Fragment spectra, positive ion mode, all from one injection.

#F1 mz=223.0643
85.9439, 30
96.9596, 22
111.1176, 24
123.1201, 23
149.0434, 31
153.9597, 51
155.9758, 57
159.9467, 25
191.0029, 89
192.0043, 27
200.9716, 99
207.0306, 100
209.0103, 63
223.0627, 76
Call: No formula scored well. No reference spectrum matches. Observed at 7.9 min.

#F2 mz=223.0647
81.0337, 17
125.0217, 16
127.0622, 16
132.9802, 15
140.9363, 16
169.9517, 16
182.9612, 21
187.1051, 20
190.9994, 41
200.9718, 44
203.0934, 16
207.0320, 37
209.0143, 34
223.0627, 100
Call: No formula scored well. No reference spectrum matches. Observed at 8.0 min.

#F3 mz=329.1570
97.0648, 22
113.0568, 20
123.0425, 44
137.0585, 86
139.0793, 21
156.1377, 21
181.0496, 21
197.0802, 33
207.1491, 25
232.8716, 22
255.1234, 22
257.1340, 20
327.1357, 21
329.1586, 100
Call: No formula scored well. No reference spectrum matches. Observed at 8.0 min.

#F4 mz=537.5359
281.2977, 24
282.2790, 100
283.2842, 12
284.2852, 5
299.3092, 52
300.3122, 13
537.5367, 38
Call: The ion is C34H69N2O2+. A better scan would help confirm this. Observed at 8.1 min.

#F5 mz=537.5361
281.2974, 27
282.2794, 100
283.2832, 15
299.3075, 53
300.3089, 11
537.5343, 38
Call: [M+H]+ of C34H68N2O2; a weak lead is N-[2-(hexadecanoylamino)ethyl]hexadecanamide, CCCCCCCCCCCCCCCC(=O)NCCNC(=O)CCCCCCCCCCCCCCC or something close to it. (p = 0.67). Observed at 8.1 min.
Candidates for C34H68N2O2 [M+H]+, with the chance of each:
  N-[2-(hexadecanoylamino)ethyl]hexadecanamide, CCCCCCCCCCCCCCCC(=O)NCCNC(=O)CCCCCCCCCCCCCCC 67%
  other 33%
Peak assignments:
  281.2974 = C18H37N2+
  282.2794 = C18H36NO+
  299.3075 = C18H39N2O+
  537.5343 = C34H69N2O2+ precursor

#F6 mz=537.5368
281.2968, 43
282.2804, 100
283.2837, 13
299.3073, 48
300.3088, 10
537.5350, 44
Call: [M+H]+ of C34H68N2O2; a weak lead is N-[2-(hexadecanoylamino)ethyl]hexadecanamide, CCCCCCCCCCCCCCCC(=O)NCCNC(=O)CCCCCCCCCCCCCCC or something close to it. Class: Fatty Acyls. (p = 0.67). Observed at 8.2 min.
Candidates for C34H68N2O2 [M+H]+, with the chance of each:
  N-[2-(hexadecanoylamino)ethyl]hexadecanamide, CCCCCCCCCCCCCCCC(=O)NCCNC(=O)CCCCCCCCCCCCCCC 67%
  other 33%
Peak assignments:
  281.2968 = C18H37N2+
  282.2804 = C18H36NO+
  299.3073 = C18H39N2O+
  537.5350 = C34H69N2O2+ precursor

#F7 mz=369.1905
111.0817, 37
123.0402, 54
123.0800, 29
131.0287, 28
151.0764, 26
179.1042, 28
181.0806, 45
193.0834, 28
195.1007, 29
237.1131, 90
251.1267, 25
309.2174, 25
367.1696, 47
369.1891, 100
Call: Ion formula probably C19H29O7+. This spectrum alone may not be enough to confirm it. Much of the strong signal is not assigned to this ion. Observed at 8.2 min.

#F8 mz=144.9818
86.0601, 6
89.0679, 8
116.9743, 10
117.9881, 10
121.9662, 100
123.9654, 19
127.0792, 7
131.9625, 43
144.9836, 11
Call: Reads as inorganic or metal-containing ion. (p = 0.80). Observed at 8.3 min.

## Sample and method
Organism or sample type: Eggerthella lenta
MS platform: maXis
Preparation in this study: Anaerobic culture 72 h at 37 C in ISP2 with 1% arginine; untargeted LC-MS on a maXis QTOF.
Sample: time: 72 h; setting: anaerobic, 37 C; method: maXis; strain: 28B; medium: ISP2 with 1% arginine
Project: UCSF E lenta cultures of 30 isolates
Repository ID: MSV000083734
